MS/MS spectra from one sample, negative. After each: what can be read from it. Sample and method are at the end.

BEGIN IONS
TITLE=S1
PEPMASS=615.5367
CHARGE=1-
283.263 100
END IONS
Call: Composition C40H71O4-; not identified further. This scan alone may not settle the call. Estimated probability 0.92. RT 3.4 min. Energy setting: 35.

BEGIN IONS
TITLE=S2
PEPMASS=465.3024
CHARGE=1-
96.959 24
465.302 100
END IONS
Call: Ion C27H45O4S-, likely [M-H]- of C27H46O4S; structure open. Class: Steroids and steroid derivatives. Estimated probability 0.87. RT 2.8 min. Energy setting: 35.
Candidates for C27H46O4S [M-H]-, with the chance of each: 32% cholesterol sulfate, CC(C)CCCC(C)C1CCC2C3CC=C4CC(OS(=O)(=O)O)CCC4(C)C3CCC12C; 9% CC(CCC(C)(C)C)C1CCC2C3CC=C4CC(OS(=O)(=O)O)CCC4(C)C3CCC12C; 9% CC(C)CCCC(C)C1CCC2C3CC=C4CCCC(OS(=O)(=O)O)C4(C)C3CCC12C; 8% CC(C)CCCC(C)C1CC2C3CC=C4CC(OS(=O)(=O)O)CCC4(C)C3CCC2(C)C1; 4% CCCCCCCCC1CCC2C3CC=C4CC(OS(=O)(=O)O)CCC4(C)C3CCC12C; 38% something else

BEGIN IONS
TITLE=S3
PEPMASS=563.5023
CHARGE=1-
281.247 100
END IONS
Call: Composition C36H67O4-; not identified further. This scan alone may not settle the call. Estimated probability 0.94. RT 2.9 min. Energy setting: 35.

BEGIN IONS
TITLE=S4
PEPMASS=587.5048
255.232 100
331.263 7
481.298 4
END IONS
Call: [M-H]- of C38H68O4; a weak lead is 9-hexadecanoyloxydocosa-10,13,16-trienoic acid, CCCCCC=CCC=CCC=CC(CCCCCCCC(=O)O)OC(=O)CCCCCCCCCCCCCCC or something close to it. Class: Fatty Acyls. Estimated probability 0.56. RT 2.8 min. Energy setting: 35.
Candidates for C38H68O4 [M-H]-, with the chance of each: 56% 9-hexadecanoyloxydocosa-10,13,16-trienoic acid, CCCCCC=CCC=CCC=CC(CCCCCCCC(=O)O)OC(=O)CCCCCCCCCCCCCCC; 44% something else

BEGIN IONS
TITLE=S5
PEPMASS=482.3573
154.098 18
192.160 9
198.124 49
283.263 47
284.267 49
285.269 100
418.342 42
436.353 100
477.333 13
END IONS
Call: Losses from the precursor: CH2O2 to 436.353, CH2O2 + H2O to 418.342. No confident formula. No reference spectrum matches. The spectrum may be mixed. RT 2.8 min. Energy setting: 35.

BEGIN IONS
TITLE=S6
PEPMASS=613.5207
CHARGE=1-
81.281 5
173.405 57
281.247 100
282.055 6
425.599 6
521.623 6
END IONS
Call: Ion formula probably C40H69O4-. Estimated probability 0.72. The spectrum may be mixed. RT 3.0 min. Energy setting: 35.

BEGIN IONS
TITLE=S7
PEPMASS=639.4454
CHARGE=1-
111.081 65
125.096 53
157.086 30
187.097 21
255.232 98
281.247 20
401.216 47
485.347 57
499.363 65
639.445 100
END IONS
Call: Ion formula probably C36H63O9-. RT 2.8 min. Energy setting: 35.

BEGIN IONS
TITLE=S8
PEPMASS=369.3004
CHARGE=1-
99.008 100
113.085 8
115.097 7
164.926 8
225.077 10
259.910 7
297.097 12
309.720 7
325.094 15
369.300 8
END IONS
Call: Ion C22H41O4-, likely [M-H]- of C22H42O4; structure open. Estimated probability 0.71. The spectrum may be mixed. RT 3.1 min. Energy setting: 35.
Candidates for C22H42O4 [M-H]-, with the chance of each: 42% 4-octadecoxy-4-oxobutanoic acid, CCCCCCCCCCCCCCCCCCOC(=O)CCC(=O)O; 12% 4-(16-methylheptadecoxy)-4-oxobutanoic acid, CC(C)CCCCCCCCCCCCCCCOC(=O)CCC(=O)O; 46% something else

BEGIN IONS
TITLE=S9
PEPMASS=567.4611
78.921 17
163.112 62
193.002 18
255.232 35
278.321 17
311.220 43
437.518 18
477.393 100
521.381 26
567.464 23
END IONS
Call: Composition C34H63O6-; not identified further. This scan alone may not settle the call. Estimated probability 0.93. RT 3.3 min. Energy setting: 35.

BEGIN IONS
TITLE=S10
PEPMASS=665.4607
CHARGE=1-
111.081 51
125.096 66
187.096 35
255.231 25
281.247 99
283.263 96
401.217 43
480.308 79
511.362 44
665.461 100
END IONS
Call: Ion formula probably C38H65O9-. RT 2.8 min. Energy setting: 35.

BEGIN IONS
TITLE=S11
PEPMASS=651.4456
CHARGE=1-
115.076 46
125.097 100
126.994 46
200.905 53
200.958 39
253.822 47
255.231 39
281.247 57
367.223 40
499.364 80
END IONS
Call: Ion formula probably C37H63O9-. This ion alone may not settle the call. Estimated probability 0.57. RT 2.8 min. Energy setting: 35.

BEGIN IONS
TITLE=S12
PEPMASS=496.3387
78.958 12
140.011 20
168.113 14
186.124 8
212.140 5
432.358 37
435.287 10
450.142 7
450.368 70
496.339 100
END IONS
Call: Ion C24H51NO7P-, likely [M-H]- of C24H52NO7P; structure open. The spectrum may be mixed. RT 2.9 min. Energy setting: 35.

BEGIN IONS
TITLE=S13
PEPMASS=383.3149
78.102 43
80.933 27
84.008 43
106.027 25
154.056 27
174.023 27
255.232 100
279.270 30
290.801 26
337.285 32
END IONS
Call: Ion formula probably C23H43O4-. This scan alone may not settle the call. Some main peaks are unassigned, so the spectrum may be mixed. The spectrum may be mixed. RT 2.8 min. Energy setting: 35.

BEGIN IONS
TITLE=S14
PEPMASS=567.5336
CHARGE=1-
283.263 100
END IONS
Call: Composition C36H71O4-; not identified further. This scan alone may not settle the call. Estimated probability 0.94. RT 3.4 min. Energy setting: 35.

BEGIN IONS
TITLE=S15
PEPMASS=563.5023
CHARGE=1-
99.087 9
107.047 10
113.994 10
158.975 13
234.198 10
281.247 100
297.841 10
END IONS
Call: Ion formula probably C36H67O4-. Estimated probability 0.61. RT 3.0 min. Energy setting: 35.

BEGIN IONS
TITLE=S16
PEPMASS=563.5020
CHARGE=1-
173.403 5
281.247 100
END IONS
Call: Composition C36H67O4-; not identified further. This scan alone may not settle the call. Estimated probability 0.94. RT 2.9 min. Energy setting: 35.

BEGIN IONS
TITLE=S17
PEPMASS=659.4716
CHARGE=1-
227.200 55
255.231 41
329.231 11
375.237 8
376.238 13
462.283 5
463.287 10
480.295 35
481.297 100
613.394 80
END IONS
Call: Ion formula probably C36H67O10-. Estimated probability 0.58. RT 2.8 min. Energy setting: 35.

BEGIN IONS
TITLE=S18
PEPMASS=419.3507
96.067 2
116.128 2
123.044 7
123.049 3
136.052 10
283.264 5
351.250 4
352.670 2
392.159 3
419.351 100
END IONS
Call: Ion formula probably C27H47O3-. This ion alone may not settle the call. RT 3.4 min. Energy setting: 35.

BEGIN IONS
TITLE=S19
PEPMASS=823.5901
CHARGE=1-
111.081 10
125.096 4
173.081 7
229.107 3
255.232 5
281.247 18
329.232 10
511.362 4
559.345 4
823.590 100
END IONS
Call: Ion C47H83O11-, likely [M-H]- of C47H84O11; structure open. Estimated probability 0.81. RT 2.8 min. Energy setting: 35.

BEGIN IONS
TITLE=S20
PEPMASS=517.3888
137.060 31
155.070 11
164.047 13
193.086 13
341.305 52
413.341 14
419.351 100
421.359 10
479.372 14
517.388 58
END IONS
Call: Ion formula probably C32H53O5-. Estimated probability 0.63. The spectrum may be mixed. RT 3.4 min. Energy setting: 35.

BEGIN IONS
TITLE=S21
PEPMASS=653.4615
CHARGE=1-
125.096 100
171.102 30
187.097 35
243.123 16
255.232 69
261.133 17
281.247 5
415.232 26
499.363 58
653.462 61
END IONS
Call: Ion formula probably C37H65O9-. RT 2.9 min. Energy setting: 35.

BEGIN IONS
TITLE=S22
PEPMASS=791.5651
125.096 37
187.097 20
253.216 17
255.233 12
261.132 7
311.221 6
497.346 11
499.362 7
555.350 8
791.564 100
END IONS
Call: Ion formula probably C46H79O10-. RT 3.0 min. Energy setting: 35.

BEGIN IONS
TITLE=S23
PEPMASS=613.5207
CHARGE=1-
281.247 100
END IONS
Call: Ion formula probably C40H69O4-. This scan alone may not settle the call. Estimated probability 0.83. RT 2.9 min. Energy setting: 35.

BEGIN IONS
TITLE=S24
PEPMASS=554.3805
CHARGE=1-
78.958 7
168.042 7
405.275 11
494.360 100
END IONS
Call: Losses from the precursor: C2H4O2 to 494.360. Tentatively the lipid LPC O-18:0 (C26H56NO6P, [M+HCOO]-). Estimated probability 0.61. RT 3.1 min. Energy setting: 35.

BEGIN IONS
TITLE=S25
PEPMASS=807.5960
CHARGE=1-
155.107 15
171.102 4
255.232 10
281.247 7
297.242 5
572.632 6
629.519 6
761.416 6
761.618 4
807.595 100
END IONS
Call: Ion formula probably C47H83O10-. This scan alone may not settle the call. Estimated probability 0.70. RT 3.2 min. Energy setting: 35.

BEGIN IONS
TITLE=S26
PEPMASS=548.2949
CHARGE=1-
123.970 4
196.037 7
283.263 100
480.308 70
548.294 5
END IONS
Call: Tentatively the lipid LPE 18:0 (C23H48NO7P, [M-H+HCOONa]-). This ion alone may not settle the call. Estimated probability 0.70. RT 2.8 min. Energy setting: 35.

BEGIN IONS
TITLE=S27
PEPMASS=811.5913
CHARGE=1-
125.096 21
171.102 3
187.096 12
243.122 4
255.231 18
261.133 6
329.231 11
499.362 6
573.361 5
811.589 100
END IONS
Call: Ion C46H83O11-, likely [M-H]- of C46H84O11; structure open. Estimated probability 0.85. RT 2.9 min. Energy setting: 35.

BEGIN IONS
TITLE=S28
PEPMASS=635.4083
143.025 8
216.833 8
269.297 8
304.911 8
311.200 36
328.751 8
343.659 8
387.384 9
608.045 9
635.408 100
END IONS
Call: Composition C43H55O4-; not identified further. This scan alone may not settle the call. RT 3.1 min. Energy setting: 35.

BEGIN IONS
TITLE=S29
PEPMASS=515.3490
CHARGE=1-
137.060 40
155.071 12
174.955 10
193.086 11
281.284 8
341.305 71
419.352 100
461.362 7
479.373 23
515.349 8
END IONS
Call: Losses from the precursor: HCl to 479.373. Ion formula probably C29H52ClO5-. Estimated probability 0.67. RT 3.4 min. Energy setting: 35.

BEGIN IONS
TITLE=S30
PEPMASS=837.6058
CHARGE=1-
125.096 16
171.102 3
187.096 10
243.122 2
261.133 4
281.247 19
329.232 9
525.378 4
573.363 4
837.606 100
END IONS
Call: Ion C48H85O11-, likely [M-H]- of C48H86O11; structure open. Estimated probability 0.81. RT 2.9 min. Energy setting: 35.

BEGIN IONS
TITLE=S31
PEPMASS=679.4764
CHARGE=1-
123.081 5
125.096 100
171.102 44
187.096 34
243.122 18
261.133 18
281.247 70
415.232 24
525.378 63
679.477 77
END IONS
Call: Ion formula probably C39H67O9-. RT 2.9 min. Energy setting: 35.

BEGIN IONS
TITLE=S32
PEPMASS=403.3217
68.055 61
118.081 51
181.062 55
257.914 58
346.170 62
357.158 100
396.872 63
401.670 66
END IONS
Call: Ion formula probably C26H43O3-. This ion alone may not settle the call. Some main peaks are unassigned, so the spectrum may be mixed. The spectrum may be mixed. RT 2.8 min. Energy setting: 35.

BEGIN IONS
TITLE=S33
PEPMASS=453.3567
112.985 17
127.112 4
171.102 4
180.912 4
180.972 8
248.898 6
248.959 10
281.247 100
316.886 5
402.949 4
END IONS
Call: Ion C27H49O5-, likely [M-H]- of C27H50O5; structure open. Estimated probability 0.80. The spectrum may be mixed. RT 2.8 min. Energy setting: 35.
Candidates for C27H50O5 [M-H]-, with the chance of each: 6% CCCCCCCCC=CCCCCCCCC(=O)OC(CCCCCC)C(O)C(=O)O (in silico); 3% CCCCCCCCC=CCCCCCCCC(=O)OC(CCCCCCO)CC(=O)O (in silico); 91% something else

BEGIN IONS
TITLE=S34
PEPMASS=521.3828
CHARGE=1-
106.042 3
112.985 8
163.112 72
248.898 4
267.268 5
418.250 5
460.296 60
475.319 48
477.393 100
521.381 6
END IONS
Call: Losses from the precursor: CO2 to 477.393. Ion formula probably C31H53O6-. Estimated probability 0.67. RT 3.3 min. Energy setting: 35.

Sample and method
Species: Homo sapiens
MS platform: Obitrap ID-X Tribrid
Time: 2-10 days (fresh, pre-placement)
Decomposition stage: Fresh
Method: HILIC, negative ESI, metabolomics
Material: tibial bone
Clinical group: deceased body donor
Project: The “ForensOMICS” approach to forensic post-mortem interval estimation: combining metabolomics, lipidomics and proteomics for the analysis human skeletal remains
